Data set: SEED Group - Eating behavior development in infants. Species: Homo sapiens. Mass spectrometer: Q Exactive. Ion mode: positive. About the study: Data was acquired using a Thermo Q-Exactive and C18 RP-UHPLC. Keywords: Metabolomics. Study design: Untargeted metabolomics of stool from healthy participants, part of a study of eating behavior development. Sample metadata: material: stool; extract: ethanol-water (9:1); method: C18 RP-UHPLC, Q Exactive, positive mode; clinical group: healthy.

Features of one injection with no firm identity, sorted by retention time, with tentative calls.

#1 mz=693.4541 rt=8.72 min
- 693.452 , 100 = C37H66NaO10+ (precursor)
- 633.435 , 32 = C35H62NaO8+ loss of C2H4O2
- 573.412 , 34 = C33H58NaO6+ loss of C4H8O4
- 513.391 , 25 = C31H54NaO4+ loss of C6H12O6
- 109.101 , 26 = C8H13+
- 95.085 , 45 = C7H11+
- 89.059 , 26
- 81.070 , 50 = C6H9+
- 67.055 , 28 = C5H7+
- 59.050 , 37 = C3H7O+
Annotation?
C37H66NaO10+; most likely C37H66O10 as [M+Na]+. No structure assigned. Confidence 0.77.

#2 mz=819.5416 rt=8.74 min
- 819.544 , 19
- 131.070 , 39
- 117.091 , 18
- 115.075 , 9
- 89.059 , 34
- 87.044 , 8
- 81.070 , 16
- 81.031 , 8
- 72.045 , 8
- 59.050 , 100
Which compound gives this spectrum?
Small ions: 131.070 C6H11O3+, 117.091 C6H13O2+, 89.059 C4H9O2+, 87.044 C4H7O2+, 81.070 C6H9+, 72.045 C3H6NO+, 59.050 C3H7O+. Commonly read as 89.059 (polyethylene glycol unit), though other structures fit.

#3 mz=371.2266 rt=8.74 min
- 184.888 , 11
- 177.112 , 10 = C8H17O4+ from *CCOCCOCCOCCO
- 147.065 , 33 = C6H11O4+
- 133.086 , 53
- 129.055 , 28 = C6H9O3+
- 111.044 , 22 = C6H7O2+
- 101.060 , 21 = C5H9O2+
- 89.060 , 100 = C4H9O2+ from *CCOCCO
- 71.086 , 9 = C5H11+
- 57.070 , 10 = C4H9+
What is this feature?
Likely Octaethylene glycol, OCCOCCOCCOCCOCCOCCOCCOCCO (C16H34O9, [M+H]+). Confidence 0.82.
Structure candidates for C16H34O9 [M+H]+, most likely first: Octaethylene glycol, OCCOCCOCCOCCOCCOCCOCCOCCO: 0.82; not listed: 0.18

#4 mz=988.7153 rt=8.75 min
- 255.232 , 65 = C16H31O2+
- 228.204 , 6
- 227.201 , 92 = C14H27O2+
- 200.172 , 6
- 199.169 , 100 = C12H23O2+
- 171.138 , 74 = C10H19O2+
- 95.086 , 5 = C7H11+
- 89.060 , 12 = C4H9O2+
- 81.070 , 6 = C6H9+
- 57.070 , 9 = C4H9+
Best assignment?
C50H102NO17+; most likely C50H98O17 as [M+NH4]+. No structure assigned. Confidence 0.75.
Structure candidates for C50H98O17 [M+NH4]+, most likely first: CCCCCCCCCCCC(=O)OCCOCCOCCOCCOCCOCCOCCOCCOCCOCCOCCOCCOCCOCCOC(=O)CCCCCCCCC (in silico): 0.16; not listed: 0.84

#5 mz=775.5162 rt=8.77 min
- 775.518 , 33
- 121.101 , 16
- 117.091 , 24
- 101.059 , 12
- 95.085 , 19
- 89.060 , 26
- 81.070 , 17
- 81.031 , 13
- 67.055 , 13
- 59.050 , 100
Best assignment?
Small ions: 121.101 C9H13+, 95.085 C7H11+, 89.060 C4H9O2+, 81.070 C6H9+, 67.055 C5H7+, 59.050 C3H7O+. Commonly read as 89.060 (polyethylene glycol unit), though other structures fit.

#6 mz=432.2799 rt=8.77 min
- 415.254 , 14 = C18H39O10+ loss of NH3
- 312.299 , 3
- 311.294 , 20
- 184.889 , 2
- 177.112 , 18 = C8H17O4+ from *CCOCCOCCOCCO
- 133.086 , 67
- 90.976 , 2
- 89.060 , 100 = C4H9O2+ from *CCOCCO
- 87.044 , 5 = C4H7O2+
Which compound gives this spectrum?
Likely Nonaethylene glycol, OCCOCCOCCOCCOCCOCCOCCOCCOCCO (C18H38O10, [M+NH4]+). Likely class: Organooxygen compounds. Confidence 0.86.
Structure candidates for C18H38O10 [M+NH4]+, most likely first: Nonaethylene glycol, OCCOCCOCCOCCOCCOCCOCCOCCOCCO: 0.86; not listed: 0.14

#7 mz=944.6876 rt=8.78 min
- 255.232 , 14 = C16H31O2+
- 228.204 , 6
- 227.201 , 96 = C14H27O2+
- 200.172 , 5
- 199.169 , 100 = C12H23O2+
- 171.138 , 18 = C10H19O2+
- 95.085 , 3
- 89.060 , 4 = C4H9O2+
- 71.086 , 3
- 57.070 , 4 = C4H9+
Which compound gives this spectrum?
C48H98NO16+; most likely C48H94O16 as [M+NH4]+. No structure assigned. Likely class: Glycerolipids. Confidence 0.88.
Structure candidates for C48H94O16 [M+NH4]+, most likely first: CCCCCCCCCCCCCC(=O)OCCOCCOCCOCCOCCOCCOCCOCCOCCOCCOCCOCCOCCOC(=O)CCCCCCC (in silico): 0.11; CCCCCCCCCCCC(=O)OCCOCCOCCOCCOCCOCCOCCOCCOCCOCCOCCOCCOCCOC(=O)CCCCCCCCC (in silico): 0.10; not listed: 0.79

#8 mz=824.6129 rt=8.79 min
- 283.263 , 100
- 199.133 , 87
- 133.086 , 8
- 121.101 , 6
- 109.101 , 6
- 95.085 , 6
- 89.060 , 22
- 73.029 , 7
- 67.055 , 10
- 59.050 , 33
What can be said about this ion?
Small ions: 121.101 C9H13+, 109.101 C8H13+, 95.085 C7H11+, 89.060 C4H9O2+, 73.029 C3H5O2+, 67.055 C5H7+, 59.050 C3H7O+. Commonly read as 89.060 (polyethylene glycol unit), though other structures fit.

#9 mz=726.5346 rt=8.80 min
- 312.298 , 9
- 311.294 , 100 = C20H39O2+
- 227.201 , 4 = C14H27O2+
- 199.169 , 6 = C12H23O2+
- 133.086 , 6
- 115.075 , 9 = C6H11O2+
- 89.060 , 10 = C4H9O2+
- 81.031 , 4
- 73.029 , 30 = C3H5O2+
- 59.050 , 8 = C3H7O+
Identity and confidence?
[M+NH4]+ of C37H72O12; a weak lead is CCCCCCCCCCCCCCCCCC(=O)OCCOCCOCCOCCOCCOCCOCCOCCOCCC(=O)O or something close to it. Confidence 0.58.
Structure candidates for C37H72O12 [M+NH4]+, most likely first: CCCCCCCCCCCCCCCCCC(=O)OCCOCCOCCOCCOCCOCCOCCOCCOCCC(=O)O: 0.58; CCCCCCCCCCCCCCCCCC(=O)OCCOCCOCCOCCOCCOCCOCCOCCOCC(=O)OC: 0.09; not listed: 0.33

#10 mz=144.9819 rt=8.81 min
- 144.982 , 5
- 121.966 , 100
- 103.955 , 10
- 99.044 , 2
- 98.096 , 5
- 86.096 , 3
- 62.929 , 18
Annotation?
Likely inorganic or metal-containing ion. Confidence 0.80.

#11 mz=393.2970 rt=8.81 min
- 393.296 , 100 = C22H42NaO4+ (precursor)
- 281.171 , 4 = C14H26NaO4+ loss of C8H16
- 227.200 , 2 = C14H27O2+ loss of C8H15NaO2
- 184.889 , 2
- 150.027 , 1
- 149.023 , 3
- 109.101 , 1 = C8H13+
- 57.070 , 1 = C4H9+
Which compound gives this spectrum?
Tentatively Di(2-ethylhexyl) adipate, CCCCC(CC)COC(=O)CCCCC(=O)OCC(CC)CCCC (C22H42O4, [M+Na]+). Likely class: Fatty Acyls. Confidence 0.65.
Structure candidates for C22H42O4 [M+Na]+, most likely first: Di(2-ethylhexyl) adipate, CCCCC(CC)COC(=O)CCCCC(=O)OCC(CC)CCCC: 0.65; Dioctyl adipate, CCCCCCCCOC(=O)CCCCC(=O)OCCCCCCCC: 0.15; bis(6-methylheptyl) hexanedioate, CC(C)CCCCCOC(=O)CCCCC(=O)OCCCCCC(C)C: 0.04; not listed: 0.16

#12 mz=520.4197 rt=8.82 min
- 312.297 , 14
- 311.294 , 100 = C20H39O2+
- 255.231 , 19 = C16H31O2+
- 227.201 , 51 = C14H27O2+
- 203.180 , 4
- 171.138 , 48 = C10H19O2+
- 143.107 , 13 = C8H15O2+
- 133.086 , 16
- 89.060 , 23
- 73.029 , 7 = C3H5O2+
What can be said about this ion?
[M+NH4]+ of C28H54O7; a weak lead is CCCCCCCCCCCC(=O)OCCOCCOCCOCCOC(=O)CCCCCCC or something close to it. Confidence 0.52.
Structure candidates for C28H54O7 [M+NH4]+, most likely first: CCCCCCCCCCCC(=O)OCCOCCOCCOCCOC(=O)CCCCCCC: 0.35; CCCCCCCCCCCC(=O)OCCOCCOCCOCCOC(=O)C(CC)CCCC: 0.24; not listed: 0.41

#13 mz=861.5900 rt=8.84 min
- 861.591 , 100 = C44H86NaO14+ (precursor)
- 229.207 , 5
- 228.204 , 9
- 227.201 , 9 = C14H27O2+
- 199.169 , 11 = C12H23O2+
- 95.085 , 7 = C7H11+
- 93.070 , 5 = C7H9+
- 89.060 , 8 = C4H9O2+
- 81.070 , 6 = C6H9+
- 59.050 , 7 = C3H7O+
Best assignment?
C44H86NaO14+; most likely C44H86O14 as [M+Na]+. No structure assigned. Confidence 0.72.
Structure candidates for C44H86O14 [M+Na]+, most likely first: CCCCCCCCCCCC(=O)OCCOCCOCCOCCOCCOCCOCCOCCOCCOCCOCCOC(=O)CCCCCCCCC: 0.38; not listed: 0.62

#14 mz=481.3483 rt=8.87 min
- 481.351 , 100 = C26H50NaO6+ (precursor)
- 409.290 , 3
- 227.201 , 3 = C14H27O2+
What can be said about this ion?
C26H50NaO6+; most likely C26H50O6 as [M+Na]+. No structure assigned. Likely class: Fatty Acyls. This ion alone may not settle the call. Confidence 0.88.

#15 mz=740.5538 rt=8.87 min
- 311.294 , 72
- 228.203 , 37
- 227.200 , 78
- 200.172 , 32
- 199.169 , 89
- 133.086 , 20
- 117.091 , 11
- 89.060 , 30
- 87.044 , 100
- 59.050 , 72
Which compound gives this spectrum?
Candidate ion formulas, none certain: C38H78NO12+ 0.08. Small ions: 117.091 C6H13O2+, 89.060 C4H9O2+, 87.044 C4H7O2+, 59.050 C3H7O+. Commonly read as 89.060 (polyethylene glycol unit), though other structures fit.
